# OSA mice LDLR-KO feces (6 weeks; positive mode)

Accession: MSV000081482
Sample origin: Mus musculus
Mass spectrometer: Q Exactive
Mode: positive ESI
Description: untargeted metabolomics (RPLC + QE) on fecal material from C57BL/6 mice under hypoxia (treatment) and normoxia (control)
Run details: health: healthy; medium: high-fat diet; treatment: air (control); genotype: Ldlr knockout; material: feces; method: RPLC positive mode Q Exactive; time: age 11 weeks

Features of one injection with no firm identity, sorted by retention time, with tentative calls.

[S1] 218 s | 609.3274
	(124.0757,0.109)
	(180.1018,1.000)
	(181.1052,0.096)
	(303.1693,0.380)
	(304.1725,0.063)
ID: Ion formula probably C33H45N4O7+.

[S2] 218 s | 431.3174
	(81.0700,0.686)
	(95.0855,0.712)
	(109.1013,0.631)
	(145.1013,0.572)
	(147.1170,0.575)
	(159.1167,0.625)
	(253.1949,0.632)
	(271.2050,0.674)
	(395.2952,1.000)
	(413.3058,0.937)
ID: Mass differences fit H2O to 413.3058, 2 H2O to 395.2952. Fragments with one fitting formula: 159.1167 C12H15+, 147.1170 C11H15+, 145.1013 C11H13+, 109.1013 C8H13+, 95.0855 C7H11+, 81.0700 C6H9+.

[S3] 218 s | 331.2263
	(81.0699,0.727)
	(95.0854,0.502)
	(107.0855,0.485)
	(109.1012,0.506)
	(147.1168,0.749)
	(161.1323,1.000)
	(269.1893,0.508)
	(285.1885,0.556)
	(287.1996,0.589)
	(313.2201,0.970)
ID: Fragments with one fitting formula: 161.1323 C12H17+, 147.1168 C11H15+, 109.1012 C8H13+, 107.0855 C8H11+, 95.0854 C7H11+, 81.0699 C6H9+.

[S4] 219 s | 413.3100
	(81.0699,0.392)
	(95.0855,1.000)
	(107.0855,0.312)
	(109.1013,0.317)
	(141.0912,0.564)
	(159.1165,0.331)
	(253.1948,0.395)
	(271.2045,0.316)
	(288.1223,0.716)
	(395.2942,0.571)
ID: Fragments with one fitting formula: 159.1165 C12H15+, 109.1013 C8H13+, 107.0855 C8H11+, 95.0855 C7H11+, 81.0699 C6H9+.

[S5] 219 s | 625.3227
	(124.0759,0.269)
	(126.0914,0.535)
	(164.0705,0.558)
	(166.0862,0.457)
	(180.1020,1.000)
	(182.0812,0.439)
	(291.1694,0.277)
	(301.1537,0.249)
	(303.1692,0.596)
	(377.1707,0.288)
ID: Ion C33H45N4O8+, likely [M+H]+ of C33H44N4O8; structure open. A better scan would help confirm this.

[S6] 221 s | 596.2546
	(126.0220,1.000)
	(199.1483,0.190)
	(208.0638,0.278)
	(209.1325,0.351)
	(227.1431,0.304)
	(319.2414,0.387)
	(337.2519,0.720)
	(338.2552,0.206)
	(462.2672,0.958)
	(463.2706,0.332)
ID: Fragments: 337.2519 C24H33O+, 319.2414 C24H31+, 126.0220 C2H8NO3S+. [M+H]+ of C26H45NO10S2; a weak lead is 3-Sulfocholyltaurine, CC(CCC(=O)NCCS(=O)(=O)O)C1CCC2C3C(O)CC4CC(OS(=O)(=O)O)CCC4(C)C3CC(O)C12C or something close to it. Likely class: Steroids and steroid derivatives.
Structure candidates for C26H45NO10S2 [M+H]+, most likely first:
  0.40 3-Sulfocholyltaurine, CC(CCC(=O)NCCS(=O)(=O)O)C1CCC2C3C(O)CC4CC(OS(=O)(=O)O)CCC4(C)C3CC(O)C12C
  0.13 CC(CCC(=O)NCCS(=O)(=O)O)C1CCC2C3C(OS(=O)(=O)O)CC4CC(O)CCC4(C)C3CC(O)C12C
  0.06 CC(CCC(=O)NCCS(=O)(=O)O)C1CCC2C3C(OS(=O)(=O)O)C(O)C4CC(O)CCC4(C)C3CCC12C
  0.41 other

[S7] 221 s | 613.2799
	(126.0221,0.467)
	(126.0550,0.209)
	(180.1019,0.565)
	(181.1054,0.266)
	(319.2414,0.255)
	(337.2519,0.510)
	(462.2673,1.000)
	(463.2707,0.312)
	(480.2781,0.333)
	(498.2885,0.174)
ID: Fragments: 498.2885 C23H48NO6S2+, 180.1019 C10H14NO2+, 126.0550 C6H8NO2+, 126.0221 C2H8NO3S+. [M+NH4]+ of C26H45NO10S2; a weak lead is 3-Sulfocholyltaurine, CC(CCC(=O)NCCS(=O)(=O)O)C1CCC2C3C(O)CC4CC(OS(=O)(=O)O)CCC4(C)C3CC(O)C12C or something close to it. Likely class: Steroids and steroid derivatives.
Structure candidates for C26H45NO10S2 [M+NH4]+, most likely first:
  0.28 3-Sulfocholyltaurine, CC(CCC(=O)NCCS(=O)(=O)O)C1CCC2C3C(O)CC4CC(OS(=O)(=O)O)CCC4(C)C3CC(O)C12C
  0.14 CC(CCC(=O)NCCS(=O)(=O)O)C1CCC2C3C(OS(=O)(=O)O)CC4CC(O)CCC4(C)C3CC(O)C12C
  0.03 CC(CCC(=O)NCCS(=O)(=O)O)C1CCC2C3C(O)CC4CC(O)CCC4(C)C3CC(OS(=O)(=O)O)C12C (in silico)
  0.55 other

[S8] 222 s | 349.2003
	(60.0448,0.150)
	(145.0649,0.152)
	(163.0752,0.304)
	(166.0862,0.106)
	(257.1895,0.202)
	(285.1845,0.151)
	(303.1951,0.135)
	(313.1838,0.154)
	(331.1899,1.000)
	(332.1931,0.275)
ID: Fragment formulas: 331.1899 C20H27O4+, 257.1895 C18H25O+, 163.0752 C10H11O2+, 145.0649 C10H9O+. Ion C20H29O5+, likely [M+H]+ of C20H28O5; structure open.

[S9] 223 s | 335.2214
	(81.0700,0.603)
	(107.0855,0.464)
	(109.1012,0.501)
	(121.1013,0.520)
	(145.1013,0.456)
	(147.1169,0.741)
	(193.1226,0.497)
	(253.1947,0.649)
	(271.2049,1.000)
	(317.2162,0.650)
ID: Main product ions: 271.2049 C19H27O+, 253.1947 C19H25+, 147.1169 C11H15+, 121.1013 C9H13+, 109.1012 C8H13+, 81.0700 C6H9+. Ion C20H31O4+, likely [M+H]+ of C20H30O4; structure open.
Structure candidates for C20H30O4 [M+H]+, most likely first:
  0.06 C=CC1(C)CC(O)C2(CCC3C(C)(C(=O)O)CCCC3(C)C2=O)C1
  0.04 CC1(C(=O)O)CCCC2(C)C3=CCC4CC3(CCC12)CC4(O)CO
  0.90 other

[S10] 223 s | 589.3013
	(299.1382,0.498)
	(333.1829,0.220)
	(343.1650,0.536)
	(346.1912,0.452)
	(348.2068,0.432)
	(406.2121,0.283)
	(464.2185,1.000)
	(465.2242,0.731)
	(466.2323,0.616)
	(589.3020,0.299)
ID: Peaks explained: 465.2242 C28H33O6+, 464.2185 C26H30N3O5+. Ion C33H41N4O6+, likely [M+H]+ of C33H40N4O6; structure open.
Structure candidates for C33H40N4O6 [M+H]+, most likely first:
  0.13 CC=C1C(=CC2=NC(=Cc3[nH]c(CC4NC(=O)C(CC)=C4C)c(C)c3CCC(=O)O)C(CCC(=O)O)=C2C)NC(=O)C1C (in silico)
  0.87 other

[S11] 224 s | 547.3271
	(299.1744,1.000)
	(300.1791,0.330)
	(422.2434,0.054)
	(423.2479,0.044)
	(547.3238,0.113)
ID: Assigned ions: 422.2434 C25H32N3O3+, 299.1744 C18H23N2O2+. Ion C32H43N4O4+, likely [M+H]+ of C32H42N4O4; structure open.

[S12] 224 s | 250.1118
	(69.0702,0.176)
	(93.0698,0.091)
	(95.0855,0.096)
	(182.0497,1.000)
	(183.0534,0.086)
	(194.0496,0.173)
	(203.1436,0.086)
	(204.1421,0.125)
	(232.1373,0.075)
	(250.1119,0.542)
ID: Fragments: 182.0497 C6H8N5S+, 69.0702 C5H9+. Tentatively N-(3-methylbut-2-enyl)-2-methylsulfanyl-7H-purin-6-amine, CSc1nc(NCC=C(C)C)c2[nH]cnc2n1 (C11H15N5S, [M+H]+).
Structure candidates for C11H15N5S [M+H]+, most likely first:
  0.62 N-(3-methylbut-2-enyl)-2-methylsulfanyl-7H-purin-6-amine, CSc1nc(NCC=C(C)C)c2[nH]cnc2n1
  0.38 other

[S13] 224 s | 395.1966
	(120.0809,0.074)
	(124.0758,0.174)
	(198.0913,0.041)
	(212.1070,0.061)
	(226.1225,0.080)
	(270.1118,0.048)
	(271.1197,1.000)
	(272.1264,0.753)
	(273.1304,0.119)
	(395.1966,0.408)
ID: Main product ions: 272.1264 C16H18NO3+, 226.1225 C15H16NO+, 124.0758 C7H10NO+. Ion formula probably C23H27N2O4+.

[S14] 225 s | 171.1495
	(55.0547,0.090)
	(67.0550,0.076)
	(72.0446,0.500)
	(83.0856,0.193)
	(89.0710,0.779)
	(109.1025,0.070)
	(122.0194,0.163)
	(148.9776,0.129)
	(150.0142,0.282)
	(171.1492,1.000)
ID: Tentatively 3-Cyclohexyl-1,1-dimethylurea, CN(C)C(=O)NC1CCCCC1 (C9H18N2O, [M+H]+).
Structure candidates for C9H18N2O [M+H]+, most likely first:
  0.62 3-Cyclohexyl-1,1-dimethylurea, CN(C)C(=O)NC1CCCCC1
  0.38 other

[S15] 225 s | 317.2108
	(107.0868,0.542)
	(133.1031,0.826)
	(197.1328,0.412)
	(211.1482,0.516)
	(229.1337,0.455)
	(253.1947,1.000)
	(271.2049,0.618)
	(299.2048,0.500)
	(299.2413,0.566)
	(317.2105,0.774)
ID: The ion is C20H29O3+. A better scan would help confirm this. Some main peaks are unassigned, so the spectrum may be mixed.

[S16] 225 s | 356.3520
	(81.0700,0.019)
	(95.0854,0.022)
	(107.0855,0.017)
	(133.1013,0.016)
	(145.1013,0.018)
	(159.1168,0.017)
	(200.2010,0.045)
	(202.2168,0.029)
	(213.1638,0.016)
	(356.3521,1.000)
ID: Ion formula probably C22H46NO2+. A better scan would help confirm this.

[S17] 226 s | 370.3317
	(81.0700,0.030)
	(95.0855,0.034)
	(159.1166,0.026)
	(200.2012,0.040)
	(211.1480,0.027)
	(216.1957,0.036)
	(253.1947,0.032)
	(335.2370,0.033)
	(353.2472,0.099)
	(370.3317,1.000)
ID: Fragments with one fitting formula: 159.1166 C12H15+, 95.0855 C7H11+, 81.0700 C6H9+.

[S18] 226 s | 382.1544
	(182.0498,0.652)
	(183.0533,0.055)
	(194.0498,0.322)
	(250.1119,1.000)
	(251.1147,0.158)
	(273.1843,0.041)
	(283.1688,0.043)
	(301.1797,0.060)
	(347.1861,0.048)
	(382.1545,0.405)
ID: [M+H]+ of C16H23N5O4S, probably CSc1nc(NCC=C(C)C)c2ncn(C3OC(CO)C(O)C3O)c2n1.
Structure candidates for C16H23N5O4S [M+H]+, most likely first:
  0.73 CSc1nc(NCC=C(C)C)c2ncn(C3OC(CO)C(O)C3O)c2n1
  0.27 other

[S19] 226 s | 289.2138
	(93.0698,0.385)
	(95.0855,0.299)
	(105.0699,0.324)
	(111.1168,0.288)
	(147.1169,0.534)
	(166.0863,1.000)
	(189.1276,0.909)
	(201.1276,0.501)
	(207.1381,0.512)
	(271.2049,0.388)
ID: Ion formula probably C19H29O2+. A better scan would help confirm this.

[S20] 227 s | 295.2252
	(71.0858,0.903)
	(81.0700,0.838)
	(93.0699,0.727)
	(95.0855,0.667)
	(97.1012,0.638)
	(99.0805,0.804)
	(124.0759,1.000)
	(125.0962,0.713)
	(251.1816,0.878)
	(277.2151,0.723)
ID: The ion is C18H31O3+. A better scan would help confirm this.

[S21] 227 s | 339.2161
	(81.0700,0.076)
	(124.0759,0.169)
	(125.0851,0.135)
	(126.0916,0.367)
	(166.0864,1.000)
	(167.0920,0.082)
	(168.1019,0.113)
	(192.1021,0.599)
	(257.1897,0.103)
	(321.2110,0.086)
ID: Ion formula probably C19H31O5+. Another ion of the same compound would help confirm this. Some main peaks are unassigned, so the spectrum may be mixed.

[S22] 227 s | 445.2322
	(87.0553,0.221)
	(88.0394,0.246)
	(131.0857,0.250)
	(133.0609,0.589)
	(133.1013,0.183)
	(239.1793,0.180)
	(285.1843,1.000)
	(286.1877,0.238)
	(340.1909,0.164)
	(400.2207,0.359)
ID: Peaks explained: 285.1843 C19H25O2+, 133.0609 C4H9N2O3+. Ion C24H33N2O6+, likely [M+H]+ of C24H32N2O6; structure open.

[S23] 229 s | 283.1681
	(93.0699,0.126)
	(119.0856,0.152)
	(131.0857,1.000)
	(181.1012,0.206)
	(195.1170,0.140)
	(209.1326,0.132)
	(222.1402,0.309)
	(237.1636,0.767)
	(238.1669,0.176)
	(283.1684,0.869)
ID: Main product ions: 237.1636 C18H21+, 209.1326 C16H17+, 195.1170 C15H15+, 181.1012 C14H13+, 131.0857 C10H11+, 119.0856 C9H11+. Ion C19H23O2+, likely [M+H]+ of C19H22O2; structure open.

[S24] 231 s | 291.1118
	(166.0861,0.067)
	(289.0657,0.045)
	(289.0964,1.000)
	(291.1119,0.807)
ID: Tentative formulas, best first: C18H15N2O2+ (score 0.51, explains 80%). The first would be C18H14N2O2 as [M+H]+.

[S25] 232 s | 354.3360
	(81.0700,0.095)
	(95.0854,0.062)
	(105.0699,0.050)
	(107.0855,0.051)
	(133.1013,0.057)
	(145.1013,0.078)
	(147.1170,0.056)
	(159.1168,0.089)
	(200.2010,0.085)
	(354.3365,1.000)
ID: Tentative formulas, best first: C22H44NO2+ (score 0.52, explains 91%). The first would be C22H43NO2 as [M+H]+. Assuming C22H44NO2+: main product ions: 200.2010 C12H26NO+, 159.1168 C12H15+, 81.0700 C6H9+.

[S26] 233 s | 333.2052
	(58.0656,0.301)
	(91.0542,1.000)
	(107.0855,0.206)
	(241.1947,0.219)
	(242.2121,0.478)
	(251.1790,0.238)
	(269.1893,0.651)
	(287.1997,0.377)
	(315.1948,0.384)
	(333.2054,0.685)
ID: Fragment formulas: 315.1948 C20H27O3+, 287.1997 C19H27O2+, 269.1893 C19H25O+, 251.1790 C19H23+, 241.1947 C18H25+, 91.0542 C7H7+. Ion C20H29O4+, likely [M+H]+ of C20H28O4; structure open.

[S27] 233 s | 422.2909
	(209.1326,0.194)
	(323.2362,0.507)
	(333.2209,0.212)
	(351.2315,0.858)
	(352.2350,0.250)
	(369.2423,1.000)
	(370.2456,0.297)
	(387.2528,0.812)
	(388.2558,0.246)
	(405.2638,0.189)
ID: Fragment formulas: 387.2528 C24H35O4+, 369.2423 C24H33O3+, 351.2315 C24H31O2+. [M+NH4]+ of C24H36O5; a weak lead is 3a-7,12-diketo-cholanic-acid, CC(CCC(=O)O)C1CCC2C3C(=O)CC4CC(O)CCC4(C)C3CC(=O)C12C or something close to it.
Structure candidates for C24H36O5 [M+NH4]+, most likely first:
  0.34 3a-7,12-diketo-cholanic-acid, CC(CCC(=O)O)C1CCC2C3C(=O)CC4CC(O)CCC4(C)C3CC(=O)C12C
  0.05 3alpha-Hydroxy-1,7-dioxo-5beta-cholan-24-oic Acid, CC(CCC(=O)O)C1CCC2C3C(=O)CC4CC(O)CC(=O)C4(C)C3CCC12C
  0.03 CC(CCC(=O)O)C1CCC2C3CC(=O)C4CC(=O)CCC4(C)C3CC(O)C12C
  0.58 other

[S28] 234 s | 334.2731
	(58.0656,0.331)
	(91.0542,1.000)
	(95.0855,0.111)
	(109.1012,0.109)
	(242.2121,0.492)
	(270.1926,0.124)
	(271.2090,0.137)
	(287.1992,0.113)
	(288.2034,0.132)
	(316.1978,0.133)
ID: Tentative formulas, best first: C21H36NO2+ (score 0.23, explains 58%). Fragments with one fitting formula: 109.1012 C8H13+, 95.0855 C7H11+, 91.0542 C7H7+, 58.0656 C3H8N+. Commonly read as 91.0542 (benzyl or tropylium), though other structures fit.

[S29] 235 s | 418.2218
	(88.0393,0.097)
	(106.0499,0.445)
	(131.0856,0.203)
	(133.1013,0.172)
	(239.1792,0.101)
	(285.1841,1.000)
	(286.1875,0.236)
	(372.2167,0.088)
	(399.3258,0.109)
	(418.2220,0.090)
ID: Ion formula probably C23H32NO6+.

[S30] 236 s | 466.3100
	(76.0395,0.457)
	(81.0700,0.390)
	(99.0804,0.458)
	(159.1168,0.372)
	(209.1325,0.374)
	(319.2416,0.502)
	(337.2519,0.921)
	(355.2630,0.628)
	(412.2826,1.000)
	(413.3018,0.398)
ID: Fragments with one fitting formula: 159.1168 C12H15+, 81.0700 C6H9+, 76.0395 C2H6NO2+.
